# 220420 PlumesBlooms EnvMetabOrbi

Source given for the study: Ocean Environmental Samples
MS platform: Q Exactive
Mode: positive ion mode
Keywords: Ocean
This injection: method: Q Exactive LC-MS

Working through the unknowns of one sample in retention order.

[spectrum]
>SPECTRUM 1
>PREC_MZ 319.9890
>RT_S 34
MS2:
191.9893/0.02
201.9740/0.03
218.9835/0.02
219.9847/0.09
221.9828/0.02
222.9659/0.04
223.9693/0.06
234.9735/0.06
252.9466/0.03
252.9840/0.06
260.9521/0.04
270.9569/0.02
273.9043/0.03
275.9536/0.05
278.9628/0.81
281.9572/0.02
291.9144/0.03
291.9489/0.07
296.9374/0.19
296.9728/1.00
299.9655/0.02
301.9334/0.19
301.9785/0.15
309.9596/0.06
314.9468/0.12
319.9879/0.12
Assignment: Reads as inorganic or metal-containing ion. (p = 0.80)

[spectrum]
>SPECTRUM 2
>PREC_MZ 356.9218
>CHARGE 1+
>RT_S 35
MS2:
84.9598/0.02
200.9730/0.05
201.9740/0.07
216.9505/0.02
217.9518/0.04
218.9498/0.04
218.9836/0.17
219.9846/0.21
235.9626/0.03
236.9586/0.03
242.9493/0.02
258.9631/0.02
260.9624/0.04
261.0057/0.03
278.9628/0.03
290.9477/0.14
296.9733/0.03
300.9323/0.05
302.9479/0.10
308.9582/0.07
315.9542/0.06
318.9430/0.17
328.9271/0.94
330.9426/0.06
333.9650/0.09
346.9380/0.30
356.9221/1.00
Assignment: Reads as inorganic or metal-containing ion. (p = 0.80)

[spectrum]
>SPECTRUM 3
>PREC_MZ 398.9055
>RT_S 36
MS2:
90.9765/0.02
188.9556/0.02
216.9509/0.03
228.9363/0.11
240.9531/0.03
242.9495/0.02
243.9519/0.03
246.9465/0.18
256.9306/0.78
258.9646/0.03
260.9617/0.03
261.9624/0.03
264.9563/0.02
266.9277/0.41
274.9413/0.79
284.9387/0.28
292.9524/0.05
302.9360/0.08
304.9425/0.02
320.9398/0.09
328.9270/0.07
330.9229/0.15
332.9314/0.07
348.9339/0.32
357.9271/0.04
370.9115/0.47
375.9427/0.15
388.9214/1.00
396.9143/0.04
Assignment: Reads as inorganic or metal-containing ion. (p = 0.80)

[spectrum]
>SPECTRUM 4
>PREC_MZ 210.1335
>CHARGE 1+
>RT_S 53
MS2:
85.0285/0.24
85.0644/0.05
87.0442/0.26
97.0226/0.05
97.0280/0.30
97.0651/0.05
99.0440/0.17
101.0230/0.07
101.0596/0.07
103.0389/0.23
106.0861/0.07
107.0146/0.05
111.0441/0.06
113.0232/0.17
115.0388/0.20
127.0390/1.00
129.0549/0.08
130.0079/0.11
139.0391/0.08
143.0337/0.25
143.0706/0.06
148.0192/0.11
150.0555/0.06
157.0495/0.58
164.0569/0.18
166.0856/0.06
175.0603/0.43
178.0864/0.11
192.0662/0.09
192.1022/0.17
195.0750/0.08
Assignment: Ion formula C8H20NO5+; adduct and structure open. A better scan would help confirm this.

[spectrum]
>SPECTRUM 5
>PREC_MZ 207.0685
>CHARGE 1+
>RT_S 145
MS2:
75.0443/0.05 "C3H7O2+"
81.0336/0.04 "C5H5O+"
83.0492/0.07 "C5H7O+"
84.0571/0.39
85.0107/0.05 "C4H5S+"
85.0286/0.02
87.0264/0.10 "C4H7S+"
87.0441/0.02
97.0284/0.08 "C5H5O2+"
99.0441/0.07 "C5H7O2+"
101.0597/0.03
111.0441/0.56 "C6H7O2+ (loss of C2H8O2S)"
113.0057/0.02
113.0597/0.06 "C6H9O2+ (loss of C2H6O2S)"
115.0212/0.03
115.0389/0.02
129.0369/0.06 "C6H9OS+ (loss of C2H6O3)"
143.0161/0.17 "C6H7O2S+ (loss of C2H8O2)"
147.0474/1.00 "C6H11O2S+ (loss of C2H4O2)"
150.0776/0.06
157.0313/0.09 "C7H9O2S+ (loss of CH6O2)"
175.0424/0.30 "C7H11O3S+ (loss of CH4O)"
179.1177/0.03
189.0668/0.02
189.1014/0.05
192.1117/0.05
207.0693/0.22 "precursor"
Assignment: C8H15O4S+; most likely C8H14O4S as [M+H]+. No structure assigned. (p = 0.89)

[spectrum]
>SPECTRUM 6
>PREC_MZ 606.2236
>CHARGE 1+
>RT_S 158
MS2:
81.0336/0.03
85.0285/0.17 "C4H5O2+"
87.0441/0.03
95.0493/0.03
97.0285/1.00 "C5H5O2+"
99.0441/0.07 "C5H7O2+"
103.0390/0.03
111.0443/0.04
115.0390/0.27 "C5H7O3+"
127.0389/0.04 "C6H7O3+"
133.0495/0.41 "C5H9O4+"
139.0391/0.03
143.0340/0.13 "C6H7O4+"
145.0492/0.02
169.0496/0.29 "C8H9O4+"
171.0290/0.05 "C7H7O5+"
173.0445/0.07 "C7H9O5+"
185.0446/0.09 "C8H9O5+"
187.0600/0.03
197.0443/0.06 "C9H9O5+"
201.0397/0.02
211.0601/0.02
215.0546/0.16 "C9H11O6+"
233.0655/0.08 "C9H13O7+"
243.0499/0.30 "C10H11O7+"
261.0605/0.31 "C10H13O8+"
265.0913/0.03
297.0604/0.05 "C13H13O8+"
315.0709/0.11 "C13H15O9+"
357.0818/0.41
375.0922/0.37
393.1020/0.03
Assignment: Ion formula probably C22H40NO18+. (p = 0.57)

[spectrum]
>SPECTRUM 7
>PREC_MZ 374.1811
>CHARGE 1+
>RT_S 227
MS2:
173.0963/0.19 "C12H13O+"
177.0910/0.19 "C11H13O2+"
189.0911/0.22 "C12H13O2+"
191.1064/0.19 "C12H15O2+"
201.0911/0.20 "C13H13O2+"
203.1066/0.18 "C13H15O2+"
205.0856/0.24 "C12H13O3+"
215.1068/0.31 "C14H15O2+"
219.1015/0.29
231.1015/0.19 "C14H15O3+"
233.0808/0.29
233.1174/0.21 "C14H17O3+"
243.1021/0.21 "C15H15O3+"
247.0965/0.39 "C14H15O4+"
251.0909/0.21
257.1171/0.21 "C16H17O3+"
261.0759/0.29 "C14H13O5+"
261.1121/0.35 "C15H17O4+"
265.1072/0.28 "C14H17O5+"
275.0916/0.38 "C15H15O5+ (loss of C2H13NO3)"
275.1277/0.49 "C16H19O4+ (loss of CH9NO4)"
279.0864/0.33 "C14H15O6+ (loss of C3H13NO2)"
279.1223/0.24 "C15H19O5+ (loss of C2H9NO3)"
293.1020/0.63 "C15H17O6+ (loss of C2H11NO2)"
293.1381/0.49 "C16H21O5+ (loss of CH7NO3)"
303.1227/0.37 "C17H19O5+ (loss of H9NO3)"
307.0810/0.24
307.1176/0.22 "C16H19O6+ (loss of CH9NO2)"
311.1125/0.63 "C15H19O7+ (loss of C2H9NO)"
321.0966/0.63
321.1333/0.82 "C17H21O6+ (loss of 2 H2O + NH3)"
325.0923/0.19
339.1071/1.00
339.1440/0.76 "C17H23O7+ (loss of H2O + NH3)"
357.1175/0.48
357.1539/0.28 "C17H25O8+ (loss of NH3)"
Assignment: C17H28NO8+; most likely C17H24O8 as [M+NH4]+. No structure assigned. (p = 0.96)

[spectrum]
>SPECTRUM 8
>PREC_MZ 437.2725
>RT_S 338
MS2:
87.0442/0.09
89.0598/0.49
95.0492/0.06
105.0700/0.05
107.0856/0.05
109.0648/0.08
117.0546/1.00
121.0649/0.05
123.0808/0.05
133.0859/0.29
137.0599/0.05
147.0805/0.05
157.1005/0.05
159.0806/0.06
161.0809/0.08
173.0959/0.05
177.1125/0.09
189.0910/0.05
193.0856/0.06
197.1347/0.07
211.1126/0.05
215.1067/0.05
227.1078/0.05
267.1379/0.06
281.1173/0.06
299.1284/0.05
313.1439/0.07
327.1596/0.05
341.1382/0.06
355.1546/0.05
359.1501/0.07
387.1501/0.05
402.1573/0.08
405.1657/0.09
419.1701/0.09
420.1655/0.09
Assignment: Small ions: 161.0809 C7H13O4+, 133.0859 C6H13O3+, 121.0649 C8H9O+, 117.0546 C5H9O3+, 109.0648 C7H9O+, 107.0856 C8H11+, 95.0492 C6H7O+, 89.0598 C4H9O2+, 87.0442 C4H7O2+. No formula scored well. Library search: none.

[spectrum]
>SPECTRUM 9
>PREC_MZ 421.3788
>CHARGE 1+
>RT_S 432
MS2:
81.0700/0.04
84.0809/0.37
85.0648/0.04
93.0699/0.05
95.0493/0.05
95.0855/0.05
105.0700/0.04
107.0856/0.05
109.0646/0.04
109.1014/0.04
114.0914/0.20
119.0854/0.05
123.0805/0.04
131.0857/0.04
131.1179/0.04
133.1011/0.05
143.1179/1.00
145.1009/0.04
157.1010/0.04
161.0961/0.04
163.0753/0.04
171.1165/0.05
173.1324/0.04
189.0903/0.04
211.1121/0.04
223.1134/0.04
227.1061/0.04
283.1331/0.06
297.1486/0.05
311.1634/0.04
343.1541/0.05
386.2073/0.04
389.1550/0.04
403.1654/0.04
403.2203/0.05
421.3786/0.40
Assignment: Candidate ion formulas, none certain: C26H49N2O2+ (84% of fragment height). Assuming C26H49N2O2+: fragments: 173.1324 C13H17+, 171.1165 C13H15+, 157.1010 C12H13+, 145.1009 C11H13+, 143.1179 C7H15N2O+, 133.1011 C10H13+, 119.0854 C9H11+, 114.0914 C6H12NO+, 109.0646 C7H9O+, 107.0856 C8H11+, 95.0855 C7H11+, 95.0493 C6H7O+, 93.0699 C7H9+, 84.0809 C5H10N+, 81.0700 C6H9+. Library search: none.

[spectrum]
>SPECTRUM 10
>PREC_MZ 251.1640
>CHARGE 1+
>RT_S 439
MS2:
93.0699/0.12 "C7H9+"
105.0698/0.16 "C8H9+"
107.0855/0.20 "C8H11+"
109.0649/0.14 "C7H9O+"
117.0699/0.13 "C9H9+"
119.0856/0.23 "C9H11+"
121.1012/0.15 "C9H13+"
123.0803/0.12 "C8H11O+"
131.0856/0.33 "C10H11+"
133.1011/0.17 "C10H13+"
135.0802/0.18 "C9H11O+"
145.1011/0.46 "C11H13+"
147.1171/0.13 "C11H15+"
149.0600/0.12 "C9H9O2+"
149.0963/0.31 "C10H13O+"
159.0806/0.26
159.1169/0.20 "C12H15+ (loss of C3H8O3)"
163.0756/0.21 "C10H11O2+ (loss of C5H12O)"
163.1118/0.31 "C11H15O+ (loss of C4H8O2)"
173.0961/0.39 "C12H13O+ (loss of C3H10O2)"
173.1326/0.59 "C13H17+ (loss of C2H6O3)"
175.1121/0.15 "C12H15O+ (loss of C3H8O2)"
177.0549/0.13
177.0910/0.35 "C11H13O2+ (loss of C4H10O)"
177.1273/0.28 "C12H17O+ (loss of C3H6O2)"
187.1117/0.13 "C13H15O+ (loss of C2H8O2)"
191.0703/0.29
191.1068/0.82 "C12H15O2+ (loss of C3H8O)"
191.1420/0.21
201.0903/0.12
205.1223/0.42 "C13H17O2+ (loss of C2H6O)"
219.1026/0.46
219.1378/1.00 "C14H19O2+ (loss of CH4O)"
233.1176/0.35
233.1537/0.26 "C15H21O2+ (loss of H2O)"
251.1647/0.29 "precursor"
Assignment: C15H23O3+; most likely C15H22O3 as [M+H]+. No structure assigned. (p = 0.89)

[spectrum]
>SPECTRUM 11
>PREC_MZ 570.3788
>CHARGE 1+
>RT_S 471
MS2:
79.0545/0.03
81.0700/0.03
83.0493/0.03
91.0544/0.03
93.0698/0.03
95.0491/0.04
95.0855/0.03
99.0441/0.03
105.0698/0.04
107.0491/0.03
107.0857/0.04 "C8H11+"
109.0651/0.04
119.0854/0.04 "C9H11+"
121.0648/0.03
121.1010/0.03
123.0803/0.03
133.1013/0.04
135.0803/0.03
137.0597/0.02
145.1013/0.03
147.0806/0.03
148.1120/0.10 "C10H14N+"
149.0962/0.03
150.1275/0.04
155.0704/0.03
161.0959/0.03
166.1228/1.00 "C10H16NO+"
171.1170/0.03
173.0958/0.03
175.1121/0.03
177.0911/0.02
179.1067/0.04
203.1068/0.02
227.1063/0.03
552.3686/0.51 "C34H50NO5+ (loss of H2O)"
570.3779/0.44 "precursor"
Assignment: Ion formula probably C34H52NO6+. The call may need more than this one scan. (p = 0.53)

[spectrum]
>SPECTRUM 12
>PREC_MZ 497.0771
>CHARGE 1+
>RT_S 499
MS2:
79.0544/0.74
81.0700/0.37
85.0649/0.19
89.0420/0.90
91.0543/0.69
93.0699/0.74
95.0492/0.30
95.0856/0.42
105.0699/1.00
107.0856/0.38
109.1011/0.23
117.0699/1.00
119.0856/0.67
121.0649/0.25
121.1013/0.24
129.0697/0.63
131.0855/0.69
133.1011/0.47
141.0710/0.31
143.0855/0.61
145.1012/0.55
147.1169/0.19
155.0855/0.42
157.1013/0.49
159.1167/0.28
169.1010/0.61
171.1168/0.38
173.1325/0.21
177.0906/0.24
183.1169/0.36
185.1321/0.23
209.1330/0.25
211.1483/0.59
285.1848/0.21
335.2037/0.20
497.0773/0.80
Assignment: Small ions: 173.1325 C13H17+, 171.1168 C13H15+, 169.1010 C13H13+, 159.1167 C12H15+, 157.1013 C12H13+, 155.0855 C12H11+, 147.1169 C11H15+, 145.1012 C11H13+, 143.0855 C11H11+, 133.1011 C10H13+, 131.0855 C10H11+, 129.0697 C10H9+, 121.1013 C9H13+, 121.0649 C8H9O+, 119.0856 C9H11+, 117.0699 C9H9+, 109.1011 C8H13+, 107.0856 C8H11+, 105.0699 C8H9+, 95.0856 C7H11+, 95.0492 C6H7O+, 93.0699 C7H9+, 91.0543 C7H7+, 85.0649 C5H9O+, 81.0700 C6H9+, 79.0544 C6H7+. No formula scored well. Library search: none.

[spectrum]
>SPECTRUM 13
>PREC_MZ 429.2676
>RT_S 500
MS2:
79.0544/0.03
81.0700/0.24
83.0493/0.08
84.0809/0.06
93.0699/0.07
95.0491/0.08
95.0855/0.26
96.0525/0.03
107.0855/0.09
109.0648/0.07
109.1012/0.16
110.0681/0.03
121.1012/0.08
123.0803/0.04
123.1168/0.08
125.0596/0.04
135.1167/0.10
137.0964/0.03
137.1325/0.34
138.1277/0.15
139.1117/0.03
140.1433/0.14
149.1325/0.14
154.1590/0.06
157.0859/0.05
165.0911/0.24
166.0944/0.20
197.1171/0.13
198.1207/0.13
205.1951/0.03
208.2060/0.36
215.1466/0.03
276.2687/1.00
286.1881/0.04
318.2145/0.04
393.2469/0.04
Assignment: Small ions: 165.0911 C10H13O2+, 154.1590 C10H20N+, 149.1325 C11H17+, 140.1433 C9H18N+, 138.1277 C9H16N+, 137.1325 C10H17+, 135.1167 C10H15+, 123.1168 C9H15+, 121.1012 C9H13+, 109.1012 C8H13+, 109.0648 C7H9O+, 107.0855 C8H11+, 95.0855 C7H11+, 95.0491 C6H7O+, 93.0699 C7H9+, 84.0809 C5H10N+, 83.0493 C5H7O+, 81.0700 C6H9+. No formula scored well. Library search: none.

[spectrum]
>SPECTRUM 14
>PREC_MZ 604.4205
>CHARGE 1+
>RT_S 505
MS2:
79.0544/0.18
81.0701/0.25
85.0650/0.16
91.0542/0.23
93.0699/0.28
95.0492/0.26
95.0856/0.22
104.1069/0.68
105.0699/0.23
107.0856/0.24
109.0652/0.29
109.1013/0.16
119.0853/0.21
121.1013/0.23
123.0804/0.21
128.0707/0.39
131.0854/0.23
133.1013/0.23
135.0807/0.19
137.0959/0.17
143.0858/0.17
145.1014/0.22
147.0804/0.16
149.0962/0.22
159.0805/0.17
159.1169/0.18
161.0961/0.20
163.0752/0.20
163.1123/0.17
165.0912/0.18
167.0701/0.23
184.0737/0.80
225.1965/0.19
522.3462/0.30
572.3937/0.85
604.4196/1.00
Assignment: Precursor loses CH4O to 572.3937. Small ions: 165.0912 C10H13O2+, 159.1169 C12H15+, 149.0962 C10H13O+, 145.1014 C11H13+, 143.0858 C11H11+, 137.0959 C9H13O+, 135.0807 C9H11O+, 133.1013 C10H13+, 131.0854 C10H11+, 128.0707 C6H10NO2+, 123.0804 C8H11O+, 121.1013 C9H13+, 119.0853 C9H11+, 109.1013 C8H13+, 109.0652 C7H9O+, 107.0856 C8H11+, 105.0699 C8H9+, 104.1069 C5H14NO+, 95.0856 C7H11+, 95.0492 C6H7O+, 93.0699 C7H9+, 91.0542 C7H7+, 85.0650 C5H9O+, 81.0701 C6H9+, 79.0544 C6H7+. No formula scored well. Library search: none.

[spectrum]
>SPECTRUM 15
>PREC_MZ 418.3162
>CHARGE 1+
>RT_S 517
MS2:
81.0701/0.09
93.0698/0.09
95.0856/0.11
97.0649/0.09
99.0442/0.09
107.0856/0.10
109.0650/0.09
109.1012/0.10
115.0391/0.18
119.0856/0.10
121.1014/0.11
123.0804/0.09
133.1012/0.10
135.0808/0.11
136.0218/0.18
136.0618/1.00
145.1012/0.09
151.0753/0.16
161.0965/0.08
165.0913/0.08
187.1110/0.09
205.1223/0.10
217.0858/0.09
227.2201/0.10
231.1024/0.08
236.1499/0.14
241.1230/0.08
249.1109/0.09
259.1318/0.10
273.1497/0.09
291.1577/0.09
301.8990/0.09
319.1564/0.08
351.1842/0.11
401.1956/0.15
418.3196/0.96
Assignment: Small ions: 165.0913 C10H13O2+, 145.1012 C11H13+, 136.0618 C5H6N5+, 135.0808 C9H11O+, 133.1012 C10H13+, 123.0804 C8H11O+, 121.1014 C9H13+, 119.0856 C9H11+, 115.0391 C5H7O3+, 109.1012 C8H13+, 109.0650 C7H9O+, 107.0856 C8H11+, 99.0442 C5H7O2+, 97.0649 C6H9O+, 95.0856 C7H11+, 93.0698 C7H9+, 81.0701 C6H9+. No formula scored well. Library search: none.

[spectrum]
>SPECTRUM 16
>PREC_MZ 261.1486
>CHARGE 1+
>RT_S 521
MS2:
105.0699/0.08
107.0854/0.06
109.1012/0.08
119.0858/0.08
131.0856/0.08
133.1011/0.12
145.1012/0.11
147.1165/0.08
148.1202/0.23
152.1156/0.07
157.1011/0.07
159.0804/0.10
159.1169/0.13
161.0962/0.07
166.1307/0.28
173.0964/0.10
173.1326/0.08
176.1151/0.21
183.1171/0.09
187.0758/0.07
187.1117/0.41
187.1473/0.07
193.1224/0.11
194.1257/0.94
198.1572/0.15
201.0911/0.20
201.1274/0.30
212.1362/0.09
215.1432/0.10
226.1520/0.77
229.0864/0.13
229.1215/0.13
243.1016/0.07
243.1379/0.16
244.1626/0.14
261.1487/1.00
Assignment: Ion formula C16H21O3+; adduct and structure open.
